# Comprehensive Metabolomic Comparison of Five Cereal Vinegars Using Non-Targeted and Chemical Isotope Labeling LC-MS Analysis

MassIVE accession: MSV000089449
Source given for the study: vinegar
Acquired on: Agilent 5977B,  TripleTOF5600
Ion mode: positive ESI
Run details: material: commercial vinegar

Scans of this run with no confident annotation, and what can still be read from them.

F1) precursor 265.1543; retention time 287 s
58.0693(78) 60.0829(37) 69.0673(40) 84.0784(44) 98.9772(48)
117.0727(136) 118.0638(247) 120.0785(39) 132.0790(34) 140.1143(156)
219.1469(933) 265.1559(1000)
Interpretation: Best ion formula, uncertain: C14H21N2O3+. This ion alone may not settle the call.

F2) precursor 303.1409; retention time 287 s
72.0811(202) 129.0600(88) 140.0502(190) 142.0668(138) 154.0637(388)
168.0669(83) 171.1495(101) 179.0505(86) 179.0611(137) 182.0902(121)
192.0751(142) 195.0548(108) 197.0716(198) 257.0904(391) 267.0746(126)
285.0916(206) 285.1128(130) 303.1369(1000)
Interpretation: Small ions: 72.0811 C4H10N+. No formula scored well. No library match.

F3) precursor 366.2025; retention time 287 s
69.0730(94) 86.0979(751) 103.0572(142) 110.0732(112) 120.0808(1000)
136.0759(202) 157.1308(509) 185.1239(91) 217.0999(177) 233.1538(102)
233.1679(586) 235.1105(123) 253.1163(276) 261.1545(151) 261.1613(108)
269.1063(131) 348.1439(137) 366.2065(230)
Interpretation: Small ions: 120.0808 C8H10N+. Commonly read as 120.0808 (phenylalanine immonium), though other structures fit. No formula scored well. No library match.

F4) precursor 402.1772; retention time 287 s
70.0692(143) 72.0827(137) 86.0962(88)(C5H12N+) 93.0439(55)(C5H5N2+) 110.0717(1000)(C5H8N3+)
144.0809(205)(C10H10N+) 152.0810(873)(C7H10N3O+) 162.0986(97) 180.0768(836)(C8H10N3O2+) 219.0795(197)
237.0927(59)(C16H13O2+) 237.1039(190)(C15H13N2O+) 244.1224(59) 259.1502(92) 289.1648(65)(C15H21N4O2+)
384.1609(633) 384.1849(149) 389.2006(75)
Interpretation: Best ion formula, uncertain: C19H24N5O5+. Confidence 0.57.
Structure candidates for C19H23N5O5 [M+H]+, most likely first: CC(=O)NC(Cc1cnc[nH]1)C(=O)NCC(=O)NC(Cc1ccccc1)C(=O)O (in silico), p=0.11 | none of these, p=0.89

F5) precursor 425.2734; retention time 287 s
70.0660(256)(C4H8N+) 72.0821(54)(C4H10N+) 86.1004(65) 116.0708(89)(C5H10NO2+) 130.0526(44)
144.0776(282)(C5H10N3O2+) 171.0837(117) 185.1623(87) 213.1237(1000)(C10H17N2O3+) 217.0860(113)(C13H13O3+)
223.0504(38) 264.1300(83) 277.0892(127) 341.1470(141) 341.1587(71)
389.1703(377) 395.1240(76) 425.2797(79)(C21H37N4O5+ precursor)
Interpretation: C21H37N4O5+; most likely C21H36N4O5 as [M+H]+. No structure assigned. Confidence 0.77.
Structure candidates for C21H36N4O5 [M+H]+, most likely first: CC(C)CC(N)C(=O)NC(C(=O)N1CCCC1C(=O)N1CCCC1C(=O)O)C(C)C, p=0.17 | CC(C)C(N)C(=O)N(C)C(C(=O)N1CCCC1C(=O)N1CCCC1C(=O)O)C(C)C, p=0.05 | CC(C)CC(NC(=O)C(N)C(C)C)C(=O)N1CCCC1C(=O)N1CCCC1C(=O)O (in silico), p=0.05 | CCC(C)C(NC(=O)C(N)C(C)C)C(=O)N1CCCC1C(=O)N1CCCC1C(=O)O (in silico), p=0.04 | CCC(C)C(N)C(=O)NC(C(=O)N1CCCC1C(=O)N1CCCC1C(=O)O)C(C)C (in silico), p=0.03 | none of these, p=0.66

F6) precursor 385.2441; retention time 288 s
55.0556(30) 70.0663(712)(C4H8N+) 72.0821(73) 86.0977(150)(C5H12N+) 143.0769(41)
144.0801(308)(C10H10N+) 169.1319(1000) 173.0918(36) 185.1655(89)(C10H21N2O+) 189.1238(149)(C8H17N2O3+)
197.1259(653)(C5H17N4O4+) 212.0934(26) 213.1582(95) 217.0880(103) 288.1756(61)
288.1997(23) 310.2104(155) 385.2428(439)(C18H33N4O5+ precursor)
Interpretation: C18H33N4O5+; most likely C18H32N4O5 as [M+H]+. No structure assigned. Class: Polypeptides. Confidence 0.99.
Structure candidates for C18H32N4O5 [M+H]+, most likely first: CC(C)CC(NC(=O)C(NC(=O)C1CCCN1)C(C)C)C(=O)NCC(=O)O (in silico), p=0.09 | CCC(C)C(NC(=O)C(NC(=O)C1CCCN1)C(C)C)C(=O)NCC(=O)O (in silico), p=0.06 | none of these, p=0.85

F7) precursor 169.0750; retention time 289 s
63.0257(11) 65.0420(32) 74.0133(9) 89.0402(68) 95.0136(18)
113.0376(16)(C9H5+ (loss of C2H4N2)) 114.0456(19) 115.0545(368)(C9H7+ (loss of C2H2N2)) 116.0535(16) 127.0503(9)
140.0496(82)(C10H6N+ (loss of CH3N)) 141.0577(53)(C10H7N+•) 142.0637(62) 167.0603(32) 169.0756(1000)(C11H9N2+ precursor)
Interpretation: [M+H]+ of C11H8N2; probably 5-Carboline, c1ccc2c(c1)[nH]c1ccncc12 or a near isomer. Class: Indoles and derivatives. Confidence 0.74.
Structure candidates for C11H8N2 [M+H]+, most likely first: Norharman, c1ccc2c(c1)[nH]c1cnccc12, p=0.30 | 5-Carboline, c1ccc2c(c1)[nH]c1ccncc12, p=0.05 | none of these, p=0.65

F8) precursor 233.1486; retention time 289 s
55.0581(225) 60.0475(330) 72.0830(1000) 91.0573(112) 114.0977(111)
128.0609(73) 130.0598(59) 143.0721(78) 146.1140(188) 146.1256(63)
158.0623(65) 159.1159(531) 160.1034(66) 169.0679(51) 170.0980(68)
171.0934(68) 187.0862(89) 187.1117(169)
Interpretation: C10H21N2O4+; most likely C10H20N2O4 as [M+H]+. No structure assigned. Some main peaks are unassigned, so the spectrum may be mixed.

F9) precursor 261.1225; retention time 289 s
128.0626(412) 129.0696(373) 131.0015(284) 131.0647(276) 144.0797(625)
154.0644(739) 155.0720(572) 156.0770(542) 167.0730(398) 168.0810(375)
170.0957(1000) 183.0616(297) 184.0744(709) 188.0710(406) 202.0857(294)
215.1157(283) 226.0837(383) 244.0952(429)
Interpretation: Small ions: 129.0696 C10H9+. No formula scored well. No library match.

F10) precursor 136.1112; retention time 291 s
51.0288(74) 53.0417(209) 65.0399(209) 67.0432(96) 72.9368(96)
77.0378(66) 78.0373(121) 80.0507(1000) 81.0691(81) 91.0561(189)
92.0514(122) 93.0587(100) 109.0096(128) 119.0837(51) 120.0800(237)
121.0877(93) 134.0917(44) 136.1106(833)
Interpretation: Tentative formulas, best first: C9H14N+ (36% of fragment height). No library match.

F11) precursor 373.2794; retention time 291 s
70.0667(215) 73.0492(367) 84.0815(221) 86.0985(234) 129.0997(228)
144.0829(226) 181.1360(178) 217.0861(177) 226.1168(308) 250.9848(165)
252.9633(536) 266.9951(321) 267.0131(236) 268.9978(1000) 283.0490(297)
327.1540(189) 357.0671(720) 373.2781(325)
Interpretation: Small ions: 84.0815 C5H10N+. Commonly read as 84.0815 (lysine or pipecolate immonium), though other structures fit. No formula scored well. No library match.

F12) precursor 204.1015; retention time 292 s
53.0471(88) 77.0350(30) 81.0343(117)(C5H5O+) 82.9834(63) 84.0480(48)
91.0557(174) 104.0466(53) 115.0509(37) 116.0589(56) 117.0642(38)
119.0730(114)(C8H9N+•) 128.0590(39) 156.0819(249)(C11H10N+ (loss of CH4O2)) 186.0902(1000)(C12H12NO+ (loss of H2O)) 188.1043(48)
Interpretation: Best ion formula, uncertain: C12H14NO2+. Confidence 0.82.

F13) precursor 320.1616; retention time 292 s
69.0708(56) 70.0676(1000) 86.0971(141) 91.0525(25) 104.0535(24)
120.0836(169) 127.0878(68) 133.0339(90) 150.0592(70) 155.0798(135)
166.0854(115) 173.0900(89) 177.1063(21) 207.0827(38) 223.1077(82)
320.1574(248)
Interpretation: Small ions: 127.0878 C6H11N2O+, 86.0971 C5H12N+, 69.0708 C5H9+. No formula scored well. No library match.

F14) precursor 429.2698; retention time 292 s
70.0672(292) 86.0964(151)(C5H12N+) 129.1045(79) 144.0799(177)(C10H10N+) 147.1107(84)
185.0096(134)(C7H5O6+) 187.1462(168) 200.0936(124)(C12H12N2O+•) 201.1003(106) 215.1385(1000)(C10H19N2O3+)
217.0986(81)(C12H13N2O2+) 221.1217(80) 263.0706(182) 267.0946(88) 337.0555(194)
393.2813(76) 411.2324(96) 429.2696(614)(C20H37N4O6+ precursor)
Interpretation: Best ion formula, uncertain: C20H37N4O6+. Confidence 0.81.

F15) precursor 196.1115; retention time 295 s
77.0413(37) 115.0550(82)(C9H7+ (loss of C5H7N)) 127.0543(77)(C10H7+ (loss of C4H7N)) 128.0639(81) 139.0535(36)(C11H7+ (loss of C3H7N))
141.0712(210)(C11H9+ (loss of C3H5N)) 151.0574(60) 153.0590(44) 154.0654(57)(C11H8N+ (loss of C3H6)) 166.0654(36)(C12H8N+ (loss of C2H6))
167.0720(178)(C12H9N+•) 168.0818(225)(C12H10N+ (loss of C2H4)) 169.0873(31) 178.0815(25) 180.0783(34)
194.0900(32) 194.1003(52) 196.1119(1000)(C14H14N+ precursor)
Interpretation: C14H14N+; most likely C14H13N as [M+H]+. No structure assigned. Confidence 0.87.

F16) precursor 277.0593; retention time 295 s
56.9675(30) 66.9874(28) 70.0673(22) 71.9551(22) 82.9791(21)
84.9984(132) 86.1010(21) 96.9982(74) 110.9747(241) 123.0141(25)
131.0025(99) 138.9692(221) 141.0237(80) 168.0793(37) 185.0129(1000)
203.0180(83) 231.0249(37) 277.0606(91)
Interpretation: Likely metal adduct ion. Confidence 0.53.

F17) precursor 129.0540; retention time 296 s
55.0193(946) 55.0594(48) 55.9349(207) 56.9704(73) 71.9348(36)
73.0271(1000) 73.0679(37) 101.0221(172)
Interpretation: Composition C6H9O3+; not identified further. This ion alone may not settle the call.

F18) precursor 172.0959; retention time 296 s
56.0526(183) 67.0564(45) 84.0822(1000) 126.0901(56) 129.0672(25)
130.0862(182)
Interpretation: Best ion formula, uncertain: C8H14NO3+. The call may need more than this one scan.

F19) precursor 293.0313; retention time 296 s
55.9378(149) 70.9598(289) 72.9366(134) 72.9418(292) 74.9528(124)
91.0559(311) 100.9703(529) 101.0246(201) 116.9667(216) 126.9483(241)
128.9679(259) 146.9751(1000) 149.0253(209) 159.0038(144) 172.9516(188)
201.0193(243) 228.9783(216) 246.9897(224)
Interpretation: Precursor loses C2H6O to 246.9897, C6H10O4 to 146.9751. No formula scored well. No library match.

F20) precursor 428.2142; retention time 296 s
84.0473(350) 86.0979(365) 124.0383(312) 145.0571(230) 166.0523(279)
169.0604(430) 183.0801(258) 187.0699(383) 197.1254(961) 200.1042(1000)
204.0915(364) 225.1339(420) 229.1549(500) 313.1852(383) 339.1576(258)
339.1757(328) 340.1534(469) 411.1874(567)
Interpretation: Precursor loses NH3 to 411.1874, C8H13NO5 to 225.1339. No formula scored well. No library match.

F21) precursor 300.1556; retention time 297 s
70.0671(63) 84.0448(84)(C4H6NO+) 86.1004(51) 88.0405(46)(C3H6NO2+) 98.0987(83)
100.9838(52) 141.1010(42) 144.1009(1000)(C7H14NO2+) 153.0657(43)(C7H9N2O2+) 169.0576(38)
169.0924(30) 169.1126(30) 187.0744(107) 199.0718(33) 255.1355(318)(C12H19N2O4+ (loss of CH3NO))
268.0203(118) 283.0514(39) 283.1303(238)(C13H19N2O5+ (loss of NH3))
Interpretation: C13H22N3O5+; most likely C13H21N3O5 as [M+H]+. No structure assigned. Confidence 0.72.

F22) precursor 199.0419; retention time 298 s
50.0183(51) 51.0261(146) 53.0440(40) 69.0706(22) 70.0656(27)
77.0397(1000)(C6H5+) 78.0490(29) 79.0552(492)(C6H7+) 81.0355(24) 107.0502(169)(C7H7O+ (loss of C2H4O2S))
135.0419(223) 156.0424(41) 157.0462(25) 169.0715(25) 181.0984(35)
Interpretation: Best ion formula, uncertain: C9H11O3S+. The call may need more than this one scan. Confidence 0.59.
Structure candidates for C9H10O3S [M+H]+, most likely first: 2-(methylsulfinylmethyl)benzoic acid, CS(=O)Cc1ccccc1C(=O)O, p=0.11 | none of these, p=0.89

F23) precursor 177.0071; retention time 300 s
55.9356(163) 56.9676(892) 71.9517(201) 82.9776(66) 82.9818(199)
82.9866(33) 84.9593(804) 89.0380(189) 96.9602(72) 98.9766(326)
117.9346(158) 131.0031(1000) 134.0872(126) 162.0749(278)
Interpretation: Likely inorganic or metal-containing ion. Confidence 0.80.

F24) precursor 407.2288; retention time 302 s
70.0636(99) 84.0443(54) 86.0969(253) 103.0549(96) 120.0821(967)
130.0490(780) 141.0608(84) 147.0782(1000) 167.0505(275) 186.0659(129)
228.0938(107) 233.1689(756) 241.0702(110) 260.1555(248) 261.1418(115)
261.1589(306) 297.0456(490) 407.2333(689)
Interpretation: Small ions: 120.0821 C8H10N+, 103.0549 C8H7+, 86.0969 C5H12N+, 84.0443 C4H6NO+. Commonly read as 120.0821 (phenylalanine immonium), 86.0969 (leucine or isoleucine immonium), though other structures fit. No formula scored well. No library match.

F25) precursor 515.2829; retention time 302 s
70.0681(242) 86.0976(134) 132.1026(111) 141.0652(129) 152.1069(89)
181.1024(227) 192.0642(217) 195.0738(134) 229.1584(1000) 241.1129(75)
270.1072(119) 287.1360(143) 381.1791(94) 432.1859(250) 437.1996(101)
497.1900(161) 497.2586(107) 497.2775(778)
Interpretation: Small ions: 132.1026 C6H14NO2+, 86.0976 C5H12N+. No formula scored well. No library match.
